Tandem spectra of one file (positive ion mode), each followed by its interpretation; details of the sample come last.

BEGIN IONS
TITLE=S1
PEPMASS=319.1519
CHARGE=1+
319.1511 999 C13H23N2O7+ precursor
229.1186 287 C10H17N2O4+ (loss of C3H6O3)
70.0653 171 C4H8N+
137.0713 144 C7H9N2O+ (loss of C6H14O6)
109.0762 75 C6H9N2+
301.1512 60
228.1109 56 C10H16N2O4+•
139.0870 53 C7H11N2O+ (loss of C6H12O6)
200.1162 46
68.0497 46 C4H6N+
204.0984 43
230.1218 35
95.0605 34 C5H7N2+
123.0561 34 C6H7N2O+ (loss of C7H16O6)
149.0712 34 C8H9N2O+ (loss of C5H14O6)
116.0709 30 C5H10NO2+
175.1193 29
80.0497 28 C5H6N+
135.0554 27 C7H7N2O+ (loss of C6H16O6)
122.0476 26
94.0655 24 C6H8N+
107.0605 24 C6H7N2+
END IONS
Best ion formula, uncertain: C13H23N2O7+. Confidence 0.54. It comes off at 1335 s. Energy setting: 53.

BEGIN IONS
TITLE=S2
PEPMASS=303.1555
303.1560 999 C13H23N2O6+ precursor
213.1241 420 C10H17N2O3+ (loss of C3H6O3)
140.0821 308
109.0763 249 C6H9N2+ (loss of C7H14O6)
142.0980 223
70.0653 162 C4H8N+
130.9332 134
122.0844 115 C7H10N2+•
84.0810 115 C5H10N+
148.9435 106
112.0872 106
123.0917 104 C7H11N2+ (loss of C6H12O6)
86.0603 89 C4H8NO+
94.0528 89 C5H6N2+•
107.0607 85 C6H7N2+ (loss of C7H16O6)
94.0653 69 C6H8N+
100.0758 63 C5H10NO+
108.0686 59 C6H8N2+•
68.0497 58 C4H6N+
80.0496 55 C5H6N+
72.0809 51 C4H10N+
121.0764 51 C7H9N2+ (loss of C6H14O6)
END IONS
Tentatively Mycosporine glutaminol, COC1=C(NC(CO)CCC(N)=O)CC(O)(CO)CC1=O or a related isomer (C13H22N2O6, [M+H]+). This spectrum alone may not be enough to confirm it. Confidence 0.61. It comes off at 1336 s. Energy setting: 53.
Structure candidates for C13H22N2O6 [M+H]+, most likely first: Mycosporine glutaminol, COC1=C(NC(CO)CCC(N)=O)CC(O)(CO)CC1=O 0.45; Mycosporine-ornithine, COC1=C(NCCCC(N)C(=O)O)CC(O)(CO)CC1=O 0.05; something else 0.50

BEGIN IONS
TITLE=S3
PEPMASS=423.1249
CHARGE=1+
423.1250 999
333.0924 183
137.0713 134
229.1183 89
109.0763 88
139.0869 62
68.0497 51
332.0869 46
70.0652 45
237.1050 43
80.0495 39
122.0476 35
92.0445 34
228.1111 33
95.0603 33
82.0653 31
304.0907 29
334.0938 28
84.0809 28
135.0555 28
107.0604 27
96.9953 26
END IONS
Formula candidates: C15H23N2O12+ (83% of fragment height). Top candidate: [M+H]+ of C15H22N2O12. If C15H23N2O12+: peaks explained: 333.0924 C12H17N2O9+, 229.1183 C10H17N2O4+, 139.0869 C7H11N2O+, 137.0713 C7H9N2O+, 135.0555 C7H7N2O+, 109.0763 C6H9N2+, 107.0604 C6H7N2+, 95.0603 C5H7N2+, 84.0809 C5H10N+, 82.0653 C5H8N+, 80.0495 C5H6N+, 70.0652 C4H8N+, 68.0497 C4H6N+. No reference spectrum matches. It comes off at 1336 s. Energy setting: 53.

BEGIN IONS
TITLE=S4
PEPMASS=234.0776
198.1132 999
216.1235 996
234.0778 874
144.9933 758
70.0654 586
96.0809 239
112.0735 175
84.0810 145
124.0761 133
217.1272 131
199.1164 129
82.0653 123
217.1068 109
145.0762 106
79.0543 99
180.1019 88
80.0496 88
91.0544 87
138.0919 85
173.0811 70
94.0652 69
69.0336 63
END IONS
Best ion formula, uncertain: C7H17NNaO4S+. This spectrum alone may not be enough to confirm it. The spectrum may be mixed. It comes off at 1338 s. Energy setting: 53.

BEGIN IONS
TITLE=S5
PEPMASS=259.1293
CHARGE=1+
259.1287 999 C11H19N2O5+ precursor
169.0975 192 C8H13N2O2+ (loss of C3H6O3)
70.0653 161 C4H8N+ (loss of C7H11NO5)
130.9332 145
123.0555 133 C6H7N2O+ (loss of C5H12O4)
148.9438 102
242.1389 93
224.1280 85
124.0636 83 C6H8N2O+•
95.0605 68 C5H7N2+ (loss of C6H12O5)
137.0713 59 C7H9N2O+ (loss of C4H10O4)
168.0894 53 C8H12N2O2+•
111.0556 49 C5H7N2O+ (loss of C6H12O4)
80.0493 47 C5H6N+ (loss of C6H13NO5)
109.0761 44 C6H9N2+ (loss of C5H10O5)
84.0807 44 C5H10N+ (loss of C6H9NO5)
114.0914 43 C6H12NO+ (loss of C5H7NO4)
114.0663 39
56.9650 38
68.0495 33 C4H6N+ (loss of C7H13NO5)
72.0807 33 C4H10N+ (loss of C7H9NO5)
107.0603 29 C6H7N2+ (loss of C5H12O5)
END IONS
Ion C11H19N2O5+, likely [M+H]+ of C11H18N2O5; structure open. Confidence 0.73. It comes off at 1339 s. Energy setting: 53.

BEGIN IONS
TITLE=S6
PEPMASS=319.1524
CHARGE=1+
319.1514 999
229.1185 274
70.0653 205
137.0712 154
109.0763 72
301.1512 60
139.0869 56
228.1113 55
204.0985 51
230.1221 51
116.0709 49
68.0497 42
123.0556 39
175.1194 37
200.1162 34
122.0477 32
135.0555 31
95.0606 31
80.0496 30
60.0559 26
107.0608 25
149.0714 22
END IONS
By mass alone: 139.0869 C7H11N2O+, 137.0712 C7H9N2O+, 123.0556 C6H7N2O+, 116.0709 C5H10NO2+, 109.0763 C6H9N2+, 107.0608 C6H7N2+, 95.0606 C5H7N2+, 80.0496 C5H6N+, 70.0653 C4H8N+, 68.0497 C4H6N+. Commonly read as 70.0653 (proline immonium), though other structures fit. No confident formula. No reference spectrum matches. It comes off at 1339 s. Energy setting: 53.

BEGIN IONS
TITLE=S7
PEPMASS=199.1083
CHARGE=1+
84.0809 999 C5H10N+ (loss of C4H5NO3)
110.0795 752
109.0764 472 C6H9N2+ (loss of C3H6O3)
70.0653 386 C4H8N+ (loss of C5H7NO3)
155.1182 329 C8H15N2O+ (loss of CO2)
123.0920 223 C7H11N2+ (loss of C2H4O3)
114.0791 191
84.0682 173
113.0711 171 C5H9N2O+ (loss of C4H6O2)
83.0605 160 C4H7N2+ (loss of C5H8O3)
71.0603 155 C3H7N2+ (loss of C6H8O3)
58.0653 147 C3H8N+ (loss of C6H7NO3)
95.0605 142 C5H7N2+ (loss of C4H8O3)
94.0528 140 C5H6N2+•
56.0497 120 C3H6N+ (loss of C6H9NO3)
107.0605 114 C6H7N2+ (loss of C3H8O3)
68.0495 109 C4H6N+ (loss of C5H9NO3)
141.1025 109 C7H13N2O+ (loss of C2H2O2)
72.0809 100 C4H10N+ (loss of C5H5NO3)
95.0558 96
94.0654 92 C6H8N+ (loss of C3H7NO3)
82.0653 91 C5H8N+ (loss of C4H7NO3)
END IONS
Best ion formula, uncertain: C9H15N2O3+. Confidence 0.80. It comes off at 1341 s. Energy setting: 53.

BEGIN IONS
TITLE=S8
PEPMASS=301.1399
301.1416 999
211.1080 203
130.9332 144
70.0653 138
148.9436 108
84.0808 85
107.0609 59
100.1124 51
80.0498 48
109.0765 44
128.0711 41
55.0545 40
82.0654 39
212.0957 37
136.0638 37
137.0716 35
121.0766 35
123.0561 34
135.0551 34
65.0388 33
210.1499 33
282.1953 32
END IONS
Neutral losses: C6H12O6 to 121.0766. By mass alone: 137.0716 C7H9N2O+, 135.0551 C7H7N2O+, 128.0711 C6H10NO2+, 123.0561 C6H7N2O+, 121.0766 C7H9N2+, 109.0765 C6H9N2+, 107.0609 C6H7N2+, 100.1124 C6H14N+, 84.0808 C5H10N+, 82.0654 C5H8N+, 80.0498 C5H6N+, 70.0653 C4H8N+, 65.0388 C5H5+, 55.0545 C4H7+. Commonly read as 84.0808 (lysine or pipecolate immonium), 70.0653 (proline immonium), though other structures fit. No confident formula. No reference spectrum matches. It comes off at 1342 s. Energy setting: 53.

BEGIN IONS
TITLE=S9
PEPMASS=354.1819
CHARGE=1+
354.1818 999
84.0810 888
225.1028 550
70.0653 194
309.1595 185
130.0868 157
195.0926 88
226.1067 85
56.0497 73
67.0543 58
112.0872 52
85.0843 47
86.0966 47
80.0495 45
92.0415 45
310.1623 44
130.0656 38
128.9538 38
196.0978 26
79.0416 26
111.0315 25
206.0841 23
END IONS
Neutral losses: CH3NO to 309.1595. Formula candidates: C20H24N3O3+ (82% of fragment height). Top candidate: [M+H]+ of C20H23N3O3. If C20H24N3O3+: fragment formulas: 309.1595 C19H21N2O2+, 225.1028 C14H13N2O+, 195.0926 C13H11N2+, 130.0868 C6H12NO2+, 130.0656 C9H8N+, 112.0872 C5H10N3+, 86.0966 C5H12N+, 84.0810 C5H10N+, 80.0495 C5H6N+, 70.0653 C4H8N+, 67.0543 C5H7+, 56.0497 C3H6N+. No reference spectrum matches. It comes off at 1343 s. Energy setting: 53.

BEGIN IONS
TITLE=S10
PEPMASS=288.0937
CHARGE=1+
96.9953 999 CH5O3S+ (loss of C8H17NO2S)
288.0935 905 C9H22NO5S2+ precursor
270.0831 428 C9H20NO4S2+ (loss of H2O)
70.0653 199 C4H8N+
168.0692 115 C5H14NO3S+ (loss of C4H8O2S)
200.9893 83 C4H9O5S2+ (loss of C5H13N)
84.0811 81 C5H10N+
271.0852 77
229.1166 76
137.0713 74
115.0058 70
86.0603 67 C4H8NO+
58.0654 66 C3H8N+
271.1421 62
97.9949 57
199.1081 52
272.1245 48
72.0809 47 C4H10N+
78.9849 45 CH3O2S+
120.0113 45 C3H6NO2S+ (loss of C6H16O3S)
174.0879 38
246.0466 32
END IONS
Best ion formula, uncertain: C9H22NO5S2+. Confidence 0.53. It comes off at 1345 s. Energy setting: 53.

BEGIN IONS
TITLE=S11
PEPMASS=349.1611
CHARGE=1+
349.1619 999 C14H25N2O8+ precursor
259.1293 209 C11H19N2O5+ (loss of C3H6O3)
95.0606 52 C5H7N2+
100.1124 50 C6H14N+
123.0555 45 C6H7N2O+
70.0652 45 C4H8N+
230.1263 41
260.1318 37
80.0497 36 C5H6N+
84.0807 35 C5H10N+
258.1215 34 C11H18N2O5+•
343.3065 33
214.0950 31 C9H14N2O4+•
169.0972 30 C8H13N2O2+ (loss of C6H12O6)
137.0712 29 C7H9N2O+
288.0938 29
110.0603 29 C6H8NO+
68.0496 28 C4H6N+
124.0761 28 C7H10NO+
135.0553 26 C7H7N2O+
210.1494 24 C12H20NO2+ (loss of C2H5NO6)
96.0445 23 C5H6NO+
END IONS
Best ion formula, uncertain: C14H25N2O8+. Confidence 0.52. It comes off at 1346 s. Energy setting: 53.

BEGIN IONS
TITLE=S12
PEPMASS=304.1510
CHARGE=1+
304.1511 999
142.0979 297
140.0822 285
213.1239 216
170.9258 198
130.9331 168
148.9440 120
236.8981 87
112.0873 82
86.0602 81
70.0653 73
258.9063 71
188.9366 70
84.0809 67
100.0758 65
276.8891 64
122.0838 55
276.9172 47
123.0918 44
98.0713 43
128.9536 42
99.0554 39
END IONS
Neutral losses: C6H10O5 to 142.0979. Formula candidates: C12H22N3O6+ (57% of fragment height). Top candidate: [M+H]+ of C12H21N3O6. If C12H22N3O6+: fragment formulas: 213.1239 C10H17N2O3+, 142.0979 C6H12N3O+, 140.0822 C6H10N3O+, 123.0918 C7H11N2+, 112.0873 C5H10N3+, 100.0758 C5H10NO+, 99.0554 C4H7N2O+, 98.0713 C4H8N3+, 86.0602 C4H8NO+, 84.0809 C5H10N+, 70.0653 C4H8N+. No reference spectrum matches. It comes off at 1346 s. Energy setting: 53.

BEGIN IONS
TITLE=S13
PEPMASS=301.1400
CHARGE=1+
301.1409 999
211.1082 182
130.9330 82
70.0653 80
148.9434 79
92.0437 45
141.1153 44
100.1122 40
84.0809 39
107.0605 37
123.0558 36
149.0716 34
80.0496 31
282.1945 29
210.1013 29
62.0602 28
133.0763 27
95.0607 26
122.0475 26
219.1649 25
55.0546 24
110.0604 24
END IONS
By mass alone: 133.0763 C8H9N2+, 123.0558 C6H7N2O+, 110.0604 C6H8NO+, 107.0605 C6H7N2+, 100.1122 C6H14N+, 95.0607 C5H7N2+, 84.0809 C5H10N+, 80.0496 C5H6N+, 70.0653 C4H8N+, 62.0602 C2H8NO+, 55.0546 C4H7+. Commonly read as 84.0809 (lysine or pipecolate immonium), 70.0653 (proline immonium), though other structures fit. No confident formula. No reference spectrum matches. It comes off at 1346 s. Energy setting: 53.

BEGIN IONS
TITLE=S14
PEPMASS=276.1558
276.1555 999 C11H22N3O5+ precursor
70.0653 318 C4H8N+
258.1324 216
72.0809 147 C4H10N+
132.1134 127 C5H14N3O+ (loss of C6H8O4)
114.0663 121 C4H8N3O+ (loss of C7H14O4)
240.1213 102
84.0808 86 C5H10N+ (loss of C6H12N2O5)
234.1851 78
69.0335 74 C4H5O+
204.0984 69 C7H14N3O4+ (loss of C4H8O)
73.0649 62 C4H9O+
81.0335 62 C5H5O+ (loss of C6H17N3O4)
144.0660 61 C6H10NO3+ (loss of C5H12N2O2)
259.1393 58
257.1313 57
92.0422 52
60.0559 49
175.1189 46
80.0496 39 C5H6N+ (loss of C6H16N2O5)
71.0491 37 C4H7O+
235.1692 35
END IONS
Best ion formula, uncertain: C11H22N3O5+. This spectrum alone may not be enough to confirm it. Confidence 0.83. The spectrum may be mixed. It comes off at 1349 s. Energy setting: 53.
Structure candidates for C11H21N3O5 [M+H]+, most likely first: lysylglutamic acid, NCCCCC(N)C(=O)NC(CCC(=O)O)C(=O)O 0.38; something else 0.62

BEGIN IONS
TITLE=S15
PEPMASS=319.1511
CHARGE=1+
319.1506 999 C13H23N2O7+ precursor
229.1184 242 C10H17N2O4+ (loss of C3H6O3)
137.0712 170 C7H9N2O+ (loss of C6H14O6)
70.0653 111 C4H8N+
228.1107 78 C10H16N2O4+•
109.0762 58 C6H9N2+
123.0556 52 C6H7N2O+ (loss of C7H16O6)
214.0953 47 C9H14N2O4+•
139.0870 41 C7H11N2O+ (loss of C6H12O6)
301.1509 38
68.0496 34 C4H6N+
230.1219 31
204.0985 25
122.0478 24
135.0553 24 C7H7N2O+ (loss of C6H16O6)
82.0653 24 C5H8N+
175.1189 23
95.0606 21 C5H7N2+
200.1159 21
116.0707 20 C5H10NO2+
80.0497 20 C5H6N+
149.0711 19 C8H9N2O+ (loss of C5H14O6)
END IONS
Best ion formula, uncertain: C13H23N2O7+. Confidence 0.54. It comes off at 1349 s. Energy setting: 53.

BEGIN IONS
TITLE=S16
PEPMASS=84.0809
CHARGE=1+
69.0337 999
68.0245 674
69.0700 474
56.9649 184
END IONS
Ion formula C5H10N+; adduct and structure open. Some main peaks are unassigned, so the spectrum may be mixed. It comes off at 1352 s. Energy setting: 53.

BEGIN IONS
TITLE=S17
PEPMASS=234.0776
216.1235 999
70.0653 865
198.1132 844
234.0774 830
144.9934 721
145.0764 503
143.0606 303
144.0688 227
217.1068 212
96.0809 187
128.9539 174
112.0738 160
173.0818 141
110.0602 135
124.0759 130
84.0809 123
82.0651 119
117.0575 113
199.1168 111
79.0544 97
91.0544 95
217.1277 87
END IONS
Best ion formula, uncertain: C7H17NNaO4S+. This spectrum alone may not be enough to confirm it. The spectrum may be mixed. It comes off at 1352 s. Energy setting: 53.

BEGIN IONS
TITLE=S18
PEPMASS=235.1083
235.1083 999 C12H15N2O3+ precursor
70.0654 289 C4H8N+ (loss of C8H7NO3)
216.1235 283
198.1133 250
144.9933 210
145.0765 196 C9H9N2+ (loss of C3H6O3)
143.0608 116 C9H7N2+ (loss of C3H8O3)
144.0685 83 C9H8N2+•
128.9540 66
110.0605 65 C6H8NO+ (loss of C6H7NO2)
84.0808 61 C5H10N+ (loss of C7H5NO3)
96.0809 58 C6H10N+ (loss of C6H5NO3)
112.0736 55
173.0815 55
117.0574 49 C8H7N+•
91.0541 44 C7H7+ (loss of C5H8N2O3)
217.1065 42
82.0652 39 C5H8N+ (loss of C7H7NO3)
111.0444 38 C6H7O2+ (loss of C6H8N2O)
65.0387 36 C5H5+ (loss of C7H10N2O3)
79.0544 35 C6H7+ (loss of C6H8N2O3)
199.1162 35
END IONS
Best ion formula, uncertain: C12H15N2O3+. Confidence 0.50. It comes off at 1352 s. Energy setting: 53.
Structure candidates for C12H14N2O3 [M+H]+, most likely first: 2-(2',3',4'-trihydroxybutyl)quinoxaline, OCC(O)C(O)Cc1cnc2ccccc2n1 0.39; something else 0.61

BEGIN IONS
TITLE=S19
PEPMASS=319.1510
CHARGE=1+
319.1506 999 C13H23N2O7+ precursor
229.1184 249 C10H17N2O4+ (loss of C3H6O3)
137.0712 199 C7H9N2O+ (loss of C6H14O6)
70.0653 112 C4H8N+
228.1109 74 C10H16N2O4+•
123.0557 58 C6H7N2O+ (loss of C7H16O6)
109.0763 54 C6H9N2+
214.0953 51 C9H14N2O4+•
139.0871 40 C7H11N2O+ (loss of C6H12O6)
230.1219 39
68.0497 37 C4H6N+
122.0480 32 C6H6N2O+•
301.1501 31
204.0977 29
80.0497 27 C5H6N+
82.0653 26 C5H8N+
175.1196 23
116.0708 22 C5H10NO2+
200.1166 20
95.0605 19 C5H7N2+
135.0553 19 C7H7N2O+ (loss of C6H16O6)
94.0526 19
END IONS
Best ion formula, uncertain: C13H23N2O7+. Confidence 0.54. It comes off at 1353 s. Energy setting: 53.

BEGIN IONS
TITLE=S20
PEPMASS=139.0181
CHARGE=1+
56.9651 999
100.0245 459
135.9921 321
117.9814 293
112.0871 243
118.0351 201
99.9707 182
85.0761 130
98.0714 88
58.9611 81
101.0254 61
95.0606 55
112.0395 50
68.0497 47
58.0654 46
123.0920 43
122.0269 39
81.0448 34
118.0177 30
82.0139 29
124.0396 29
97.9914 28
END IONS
No confident formula. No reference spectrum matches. It comes off at 1355 s. Energy setting: 53.

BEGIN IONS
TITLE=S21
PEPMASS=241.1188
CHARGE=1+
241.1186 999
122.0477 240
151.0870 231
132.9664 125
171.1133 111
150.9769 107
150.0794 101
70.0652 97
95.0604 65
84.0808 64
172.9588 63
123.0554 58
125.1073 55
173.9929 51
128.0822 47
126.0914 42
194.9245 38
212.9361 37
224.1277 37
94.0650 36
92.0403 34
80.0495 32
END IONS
Neutral losses: C6H10O4 to 95.0604. By mass alone: 171.1133 C8H15N2O2+, 151.0870 C8H11N2O+, 126.0914 C7H12NO+, 125.1073 C7H13N2+, 123.0554 C6H7N2O+, 95.0604 C5H7N2+, 94.0650 C6H8N+, 84.0808 C5H10N+, 80.0495 C5H6N+, 70.0652 C4H8N+. Commonly read as 84.0808 (lysine or pipecolate immonium), 70.0652 (proline immonium), though other structures fit. No confident formula. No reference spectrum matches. It comes off at 1356 s. Energy setting: 53.

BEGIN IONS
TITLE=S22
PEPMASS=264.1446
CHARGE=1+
84.0809 999 C5H10N+ (loss of C6H12O6)
264.1444 576 C11H22NO6+ precursor
170.9256 248
246.1340 239 C11H20NO5+ (loss of H2O)
70.0653 208 C4H8N+ (loss of C7H14O6)
188.9365 129
122.0714 93
145.0762 83
258.9063 68
56.0497 59 C3H6N+
176.0985 57
85.0841 52
175.0874 51
112.0872 48
247.1383 46
177.0908 40
104.0494 39
194.9413 38
238.8891 37
228.1237 37
174.0796 24
95.0606 24
END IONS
Best ion formula, uncertain: C11H22NO6+. This spectrum alone may not be enough to confirm it. Confidence 0.69. It comes off at 1356 s. Energy setting: 53.
Structure candidates for C11H21NO6 [M+H]+, most likely first: CC(C)CC(NCC(=O)C(O)C(O)CO)C(=O)O 0.12; CC(C)CC(NCC1(O)OCC(O)C1O)C(=O)O (in silico) 0.03; something else 0.85

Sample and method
Study organism: Mus musculus
MS platform: Thermo Q Exactive Orbitrap
This injection: chromatography: HILIC; Merck SeQuant ZIC-pHILIC (150 x 2.1mm,5um); material: Feces
Title: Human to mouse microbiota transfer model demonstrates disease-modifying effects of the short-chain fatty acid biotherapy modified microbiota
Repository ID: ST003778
